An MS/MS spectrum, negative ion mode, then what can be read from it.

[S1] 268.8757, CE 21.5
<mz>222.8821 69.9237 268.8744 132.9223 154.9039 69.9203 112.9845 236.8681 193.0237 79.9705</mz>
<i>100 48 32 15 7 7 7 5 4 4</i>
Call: Likely inorganic or metal-containing ion. Eluted at 29.0 min.

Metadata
Species: Solanum lycopersicum
Mass spectrometer: Thermo Q Exactive Plus Orbitrap
Study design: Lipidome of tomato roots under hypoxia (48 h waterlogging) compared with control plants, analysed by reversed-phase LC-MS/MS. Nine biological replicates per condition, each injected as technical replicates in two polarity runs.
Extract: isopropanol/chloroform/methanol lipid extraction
Material: roots
Treatment: control (no waterlogging)
Strain: Moneymaker
Method: C30 reversed phase, negative mode
Study: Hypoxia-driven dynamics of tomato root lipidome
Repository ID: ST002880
